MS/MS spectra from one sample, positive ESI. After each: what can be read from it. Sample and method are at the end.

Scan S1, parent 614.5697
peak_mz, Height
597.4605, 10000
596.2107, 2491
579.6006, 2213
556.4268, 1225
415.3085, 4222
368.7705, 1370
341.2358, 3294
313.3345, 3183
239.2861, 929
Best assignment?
Ion formula probably C37H76NO5+. A better scan would help confirm this. Elutes at 1459 s.

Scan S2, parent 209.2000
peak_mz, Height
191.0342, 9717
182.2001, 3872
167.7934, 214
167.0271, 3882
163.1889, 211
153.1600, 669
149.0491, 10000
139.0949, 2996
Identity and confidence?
Ion formula probably C13H25N2+. A better scan would help confirm this. Some main peaks are unassigned, so the spectrum may be mixed. Elutes at 1378 s.

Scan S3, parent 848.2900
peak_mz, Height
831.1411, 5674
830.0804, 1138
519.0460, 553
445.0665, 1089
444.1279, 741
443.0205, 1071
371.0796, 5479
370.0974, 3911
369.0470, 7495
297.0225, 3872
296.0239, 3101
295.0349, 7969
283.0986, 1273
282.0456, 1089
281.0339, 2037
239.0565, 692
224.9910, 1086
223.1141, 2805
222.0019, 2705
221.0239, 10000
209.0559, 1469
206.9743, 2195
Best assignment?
Reads as siloxane background ion. A better scan would help confirm this. (p = 0.93). Elutes at 1468 s.

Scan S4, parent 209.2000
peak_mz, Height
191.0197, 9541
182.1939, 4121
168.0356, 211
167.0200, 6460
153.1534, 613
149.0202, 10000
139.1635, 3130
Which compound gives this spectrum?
Ion formula probably C13H25N2+. A better scan would help confirm this. Some main peaks are unassigned, so the spectrum may be mixed. Elutes at 1417 s.

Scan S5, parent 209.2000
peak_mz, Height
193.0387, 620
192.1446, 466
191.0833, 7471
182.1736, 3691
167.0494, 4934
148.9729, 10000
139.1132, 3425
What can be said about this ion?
Ion formula probably C13H25N2+. A better scan would help confirm this. Some main peaks are unassigned, so the spectrum may be mixed. Elutes at 1472 s.

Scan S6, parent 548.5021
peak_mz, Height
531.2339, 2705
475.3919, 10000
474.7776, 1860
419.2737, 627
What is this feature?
The ion is C35H66NO3+. A better scan would help confirm this. Some main peaks are unassigned, so the spectrum may be mixed. Elutes at 1398 s.

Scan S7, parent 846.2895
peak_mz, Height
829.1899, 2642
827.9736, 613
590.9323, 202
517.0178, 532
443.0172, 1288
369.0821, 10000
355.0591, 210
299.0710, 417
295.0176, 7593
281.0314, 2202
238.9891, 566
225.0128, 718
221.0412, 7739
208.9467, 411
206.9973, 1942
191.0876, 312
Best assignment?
Reads as siloxane background ion. A better scan would help confirm this. (p = 0.93). Elutes at 1467 s.

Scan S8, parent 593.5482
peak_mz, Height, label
593.5499, 10000, C38H73O4+ (precursor)
310.3100, 194, 
268.2714, 105, 
267.2680, 717, C18H35O+
254.2555, 135, 
253.2524, 994, C17H33O+
249.2578, 222, C18H33+
235.2418, 205, C17H31+
193.1947, 108, 
179.1795, 139, C13H23+
165.1637, 204, C12H21+
151.1480, 323, C11H19+
137.1325, 847, C10H17+
125.1323, 191, C9H17+
124.1202, 108, 
123.1167, 1593, C9H15+
111.1166, 880, C8H15+
110.1043, 126, 
109.1010, 2559, C8H13+
97.1009, 1749, C7H13+
96.0886, 159, 
95.0852, 3416, C7H11+
Annotation?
Ion formula probably C38H73O4+. Elutes at 1472 s.

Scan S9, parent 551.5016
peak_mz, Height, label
551.5032, 10000, C35H67O4+ (precursor)
267.2684, 141, C18H35O+
240.2401, 216, 
239.2368, 2169, C16H31O+
221.2263, 472, C16H29+
211.2056, 289, C14H27O+
179.1794, 74, 
165.1637, 234, C12H21+
151.1480, 347, C11H19+
139.1481, 102, 
137.1325, 826, C10H17+
125.1324, 257, C9H17+
124.1201, 86, 
123.1167, 1594, C9H15+
111.1166, 528, C8H15+
110.1043, 130, 
109.1010, 2607, C8H13+
97.1008, 1191, C7H13+
96.0887, 121, 
95.0852, 3489, C7H11+
What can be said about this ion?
The ion is C35H67O4+. (p = 1.00). Elutes at 1386 s.

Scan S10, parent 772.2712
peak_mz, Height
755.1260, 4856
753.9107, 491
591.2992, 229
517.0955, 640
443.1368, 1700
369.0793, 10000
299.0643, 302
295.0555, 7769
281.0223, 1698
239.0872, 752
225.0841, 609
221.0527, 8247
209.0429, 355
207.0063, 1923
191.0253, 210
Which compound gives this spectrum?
Reads as siloxane background ion. A better scan would help confirm this. (p = 0.93). Elutes at 1431 s.

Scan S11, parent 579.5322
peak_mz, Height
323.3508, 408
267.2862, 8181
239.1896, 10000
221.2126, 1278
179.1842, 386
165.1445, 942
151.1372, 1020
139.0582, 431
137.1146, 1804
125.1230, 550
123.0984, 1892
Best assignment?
The ion is C37H71O4+. A better scan would help confirm this. Elutes at 1454 s.

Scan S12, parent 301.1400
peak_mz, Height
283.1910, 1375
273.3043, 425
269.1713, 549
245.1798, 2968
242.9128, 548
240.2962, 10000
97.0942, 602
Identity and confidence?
Ion formula probably C16H22NaO4+. A better scan would help confirm this. Elutes at 1452 s.

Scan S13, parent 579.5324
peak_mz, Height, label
579.5334, 10000, C37H71O4+ (precursor)
469.3266, 92, 
267.2677, 681, C18H35O+
249.2573, 226, C18H33+
239.2365, 1196, C16H31O+
221.2260, 239, C16H29+
193.1946, 63, 
179.1793, 107, 
165.1633, 182, C12H21+
151.1479, 293, C11H19+
139.1481, 60, 
137.1323, 661, C10H17+
125.1322, 194, C9H17+
123.1166, 1242, C9H15+
111.1166, 596, C8H15+
109.1009, 2153, C8H13+
99.0804, 67, 
97.1008, 1237, C7H13+
95.0851, 2742, C7H11+
What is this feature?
Ion formula probably C37H71O4+. Elutes at 1480 s.

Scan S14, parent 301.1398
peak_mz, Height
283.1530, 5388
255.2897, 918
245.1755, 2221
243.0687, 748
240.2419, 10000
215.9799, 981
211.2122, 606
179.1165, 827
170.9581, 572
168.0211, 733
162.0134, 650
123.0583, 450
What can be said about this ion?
The ion is C16H22NaO4+. This ion alone may not settle the call. Elutes at 1422 s.

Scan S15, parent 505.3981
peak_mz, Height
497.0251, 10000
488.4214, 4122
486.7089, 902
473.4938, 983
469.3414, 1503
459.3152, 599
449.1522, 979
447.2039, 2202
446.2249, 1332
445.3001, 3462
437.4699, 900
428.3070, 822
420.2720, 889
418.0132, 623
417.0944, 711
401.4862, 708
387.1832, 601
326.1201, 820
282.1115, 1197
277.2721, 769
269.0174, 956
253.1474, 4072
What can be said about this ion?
Ion formula probably C30H53N2O4+. A better scan would help confirm this. Elutes at 1465 s.

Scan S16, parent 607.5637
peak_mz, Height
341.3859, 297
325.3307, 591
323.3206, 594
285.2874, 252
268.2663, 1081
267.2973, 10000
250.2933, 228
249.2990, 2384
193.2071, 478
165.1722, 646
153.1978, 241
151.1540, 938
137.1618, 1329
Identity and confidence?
The ion is C39H75O4+. A better scan would help confirm this. Elutes at 1495 s.

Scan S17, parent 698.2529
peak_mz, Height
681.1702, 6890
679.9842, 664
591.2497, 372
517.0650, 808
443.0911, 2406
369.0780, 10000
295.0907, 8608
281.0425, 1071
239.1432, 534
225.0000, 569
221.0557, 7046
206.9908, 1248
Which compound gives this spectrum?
Reads as siloxane background ion. A better scan would help confirm this. (p = 0.93). Elutes at 1389 s.

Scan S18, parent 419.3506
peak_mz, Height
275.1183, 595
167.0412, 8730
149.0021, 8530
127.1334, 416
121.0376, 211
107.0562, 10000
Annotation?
Ion formula probably C27H47O3+. A better scan would help confirm this. Some main peaks are unassigned, so the spectrum may be mixed. Elutes at 1399 s.

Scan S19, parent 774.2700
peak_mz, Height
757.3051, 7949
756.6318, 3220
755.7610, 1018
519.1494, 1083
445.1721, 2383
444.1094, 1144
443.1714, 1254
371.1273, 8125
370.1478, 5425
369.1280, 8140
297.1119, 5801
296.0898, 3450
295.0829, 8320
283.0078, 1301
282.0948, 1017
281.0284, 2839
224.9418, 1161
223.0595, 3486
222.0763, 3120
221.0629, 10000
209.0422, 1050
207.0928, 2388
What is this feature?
Reads as siloxane background ion. A better scan would help confirm this. (p = 0.93). Elutes at 1431 s.

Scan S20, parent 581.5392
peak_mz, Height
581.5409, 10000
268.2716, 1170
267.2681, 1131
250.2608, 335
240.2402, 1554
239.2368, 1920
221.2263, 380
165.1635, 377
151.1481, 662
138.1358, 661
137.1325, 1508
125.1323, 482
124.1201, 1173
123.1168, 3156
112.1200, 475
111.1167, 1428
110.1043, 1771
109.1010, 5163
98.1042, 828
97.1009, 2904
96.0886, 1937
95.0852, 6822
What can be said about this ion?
Small ions: 165.1635 C12H21+, 151.1481 C11H19+, 137.1325 C10H17+, 125.1323 C9H17+, 123.1168 C9H15+, 111.1167 C8H15+, 109.1010 C8H13+, 97.1009 C7H13+, 95.0852 C7H11+. Elutes at 1445 s.

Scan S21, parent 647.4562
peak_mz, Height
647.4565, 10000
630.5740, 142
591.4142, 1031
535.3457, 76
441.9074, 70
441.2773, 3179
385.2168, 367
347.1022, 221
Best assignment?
Ion formula probably C42H64O3P+. A better scan would help confirm this. Elutes at 1479 s.

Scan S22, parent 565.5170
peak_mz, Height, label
565.5184, 10000, C36H69O4+ (precursor)
327.3372, 87, 
310.3102, 253, 
299.3059, 118, 
282.2793, 251, 
267.2682, 185, C18H35O+
253.2525, 704, C17H33O+
239.2368, 928, C16H31O+
235.2422, 138, C17H31+
225.2213, 365, C15H29O+
221.2264, 152, C16H29+
179.1793, 112, 
165.1637, 219, C12H21+
151.1481, 336, C11H19+
137.1325, 719, C10H17+
125.1324, 210, C9H17+
123.1167, 1482, C9H15+
111.1167, 605, C8H15+
109.1010, 2350, C8H13+
97.1009, 1311, C7H13+
96.0883, 80, 
95.0852, 3215, C7H11+
Which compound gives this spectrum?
Ion formula probably C36H69O4+. Elutes at 1418 s.

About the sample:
Instrument: LTQ Velos ETD
Method: LC-MS/MS lipidomics, positive mode
Run type: pooled QC
Title: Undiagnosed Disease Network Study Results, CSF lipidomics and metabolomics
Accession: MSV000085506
